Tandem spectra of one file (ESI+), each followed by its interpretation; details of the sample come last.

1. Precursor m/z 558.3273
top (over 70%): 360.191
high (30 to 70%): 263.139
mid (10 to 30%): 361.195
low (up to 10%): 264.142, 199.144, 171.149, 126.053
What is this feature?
[M+H]+ of C29H43N5O6; probably CC(C)C(N)C(=O)NC(C(=O)N1CCCC1C(=O)N1CCCC1C(=O)NC(Cc1ccccc1)C(=O)O)C(C)C or a near isomer. Likely class: Polypeptides. (p = 0.79). Observed at 5.2 min.
Peak formulas, by exact mass: 360.191 C19H26N3O4+; 171.149 C9H19N2O+
Possible structures for C29H43N5O6 [M+H]+ (probability): 79% CC(C)C(N)C(=O)NC(C(=O)N1CCCC1C(=O)N1CCCC1C(=O)NC(Cc1ccccc1)C(=O)O)C(C)C; 21% none of these

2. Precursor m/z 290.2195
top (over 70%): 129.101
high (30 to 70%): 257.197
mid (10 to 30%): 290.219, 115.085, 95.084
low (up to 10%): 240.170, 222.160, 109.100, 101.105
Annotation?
Formula candidates: C17H28N3O+ (score 0.32, explains 100%). Small ions: 115.085 C5H11N2O+, 101.105 C5H13N2+. Observed at 6.0 min.

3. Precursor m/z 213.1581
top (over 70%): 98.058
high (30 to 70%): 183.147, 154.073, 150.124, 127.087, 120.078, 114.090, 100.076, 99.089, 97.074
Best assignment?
Best ion formula, uncertain: C11H21N2O2+. This scan alone may not settle the call. (p = 0.79). Observed at 4.5 min.
Peak formulas, by exact mass: 183.147 C10H19N2O+ (CH2O lost); 150.124 C10H16N+ (CH5NO2 lost); 127.087 C6H11N2O+ (C5H10O lost); 114.090 C6H12NO+ (C5H9NO lost); 100.076 C5H10NO+; 99.089 C5H11N2+; 98.058 C5H8NO+; 97.074 C5H9N2+

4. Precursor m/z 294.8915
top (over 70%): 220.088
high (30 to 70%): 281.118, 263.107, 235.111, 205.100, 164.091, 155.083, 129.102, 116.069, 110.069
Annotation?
Unassigned. Observed at 5.2 min.

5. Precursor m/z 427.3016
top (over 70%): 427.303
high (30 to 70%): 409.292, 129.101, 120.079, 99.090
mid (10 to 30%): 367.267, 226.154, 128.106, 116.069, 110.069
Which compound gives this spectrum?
[M+H]+ of C20H38N6O4; probably leupeptin, CC(=O)NC(CC(C)C)C(=O)NC(CC(C)C)C(=O)NC(C=O)CCCNC(=N)N or a near isomer. Likely class: Carboxylic acids and derivatives. This scan alone may not settle the call. (p = 0.74). Observed at 4.4 min.
Peak formulas, by exact mass: 427.303 C20H39N6O4+ precursor; 409.292 C20H37N6O3+ (H2O lost); 367.267 C19H35N4O3+ (CH4N2O lost); 226.154 C11H20N3O2+; 128.106 C7H14NO+; 120.079 C8H10N+; 116.069 C5H10NO2+; 110.069 C5H8N3+; 99.090 C5H11N2+
Possible structures for C20H38N6O4 [M+H]+ (probability): 21% leupeptin, CC(=O)NC(CC(C)C)C(=O)NC(CC(C)C)C(=O)NC(C=O)CCCNC(=N)N; 3% Acetyl-leucyl-isoleucyl-argininal, CCC(C)C(NC(=O)C(CC(C)C)NC(C)=O)C(=O)NC(C=O)CCCNC(=N)N; 76% none of these

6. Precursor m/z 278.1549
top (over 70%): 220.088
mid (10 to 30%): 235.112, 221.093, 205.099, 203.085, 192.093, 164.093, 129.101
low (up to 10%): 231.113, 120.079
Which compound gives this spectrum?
Likely calcium adduct ion: CaC15H26O2+. (p = 0.52). Observed at 5.1 min.

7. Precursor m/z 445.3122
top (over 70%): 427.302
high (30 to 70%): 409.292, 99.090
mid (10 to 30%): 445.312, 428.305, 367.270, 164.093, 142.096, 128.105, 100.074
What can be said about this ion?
Best ion formula, uncertain: C20H41N6O5+. This ion alone may not settle the call. (p = 0.72). Observed at 4.6 min.
Peak formulas, by exact mass: 445.312 C20H41N6O5+ precursor; 427.302 C20H39N6O4+ (H2O lost); 409.292 C20H37N6O3+ (2 H2O lost); 367.270 C19H35N4O3+ (CH6N2O2 lost); 142.096 C6H12N3O+; 128.105 C7H14NO+; 100.074 C5H10NO+; 99.090 C5H11N2+

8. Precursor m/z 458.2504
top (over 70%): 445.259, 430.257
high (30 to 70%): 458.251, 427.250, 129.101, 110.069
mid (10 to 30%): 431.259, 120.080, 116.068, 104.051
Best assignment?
Neutral losses: CO to 430.257. Small ions: 116.068 C5H10NO2+. Observed at 4.1 min.

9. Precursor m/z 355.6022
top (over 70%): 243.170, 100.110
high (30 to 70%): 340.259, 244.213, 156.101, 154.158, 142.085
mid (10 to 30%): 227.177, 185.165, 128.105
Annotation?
Small ions: 154.158 C10H20N+, 100.110 C6H14N+. Observed at 5.6 min.

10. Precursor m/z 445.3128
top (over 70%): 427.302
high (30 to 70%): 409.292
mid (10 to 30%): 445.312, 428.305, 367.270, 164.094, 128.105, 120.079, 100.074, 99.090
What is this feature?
Best ion formula, uncertain: C20H41N6O5+. This ion alone may not settle the call. (p = 0.81). Observed at 4.4 min.
Peak formulas, by exact mass: 445.312 C20H41N6O5+ precursor; 427.302 C20H39N6O4+ (H2O lost); 409.292 C20H37N6O3+ (2 H2O lost); 367.270 C19H35N4O3+ (CH6N2O2 lost); 128.105 C7H14NO+; 120.079 C8H10N+; 100.074 C5H10NO+; 99.090 C5H11N2+

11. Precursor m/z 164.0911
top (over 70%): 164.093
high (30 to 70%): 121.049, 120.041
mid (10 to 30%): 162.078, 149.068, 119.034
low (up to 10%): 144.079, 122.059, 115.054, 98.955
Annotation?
Tentatively 6-dimethylaminopurine, CN(C)c1ncnc2nc[nH]c12 (C7H9N5, [M+H]+). Likely class: Imidazopyrimidines. (p = 0.63). Observed at 3.9 min.
Peak formulas, by exact mass: 164.093 C7H10N5+ precursor; 121.049 C5H5N4+ (C2H5N lost); 119.034 C5H3N4+ (C2H7N lost)
Possible structures for C7H9N5 [M+H]+ (probability): 63% 6-dimethylaminopurine, CN(C)c1ncnc2nc[nH]c12; 37% none of these

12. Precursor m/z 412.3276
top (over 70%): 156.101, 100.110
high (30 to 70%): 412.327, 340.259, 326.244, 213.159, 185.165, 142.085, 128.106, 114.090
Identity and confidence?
Small ions: 100.110 C6H14N+. Observed at 6.3 min.

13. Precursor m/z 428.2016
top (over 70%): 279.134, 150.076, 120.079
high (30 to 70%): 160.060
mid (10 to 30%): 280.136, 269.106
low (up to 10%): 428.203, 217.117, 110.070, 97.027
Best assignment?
Formula candidates: C19H30N3O8+ (score 0.09, explains 92%). Observed at 3.8 min.

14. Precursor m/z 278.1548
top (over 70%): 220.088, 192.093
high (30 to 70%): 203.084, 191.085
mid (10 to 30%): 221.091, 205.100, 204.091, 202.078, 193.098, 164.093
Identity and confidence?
Likely calcium adduct ion: CaC15H26O2+. (p = 0.52). Observed at 4.8 min.

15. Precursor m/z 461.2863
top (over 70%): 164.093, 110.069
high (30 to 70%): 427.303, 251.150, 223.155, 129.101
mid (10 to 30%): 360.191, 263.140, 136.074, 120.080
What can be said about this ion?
Not annotated. Observed at 4.8 min.

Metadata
Organism: Xenorhabdus
MS platform: impact
Preparation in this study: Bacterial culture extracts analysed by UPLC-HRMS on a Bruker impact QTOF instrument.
Project: Xenorhabdus Photorhabdus GoetheUni
Accession: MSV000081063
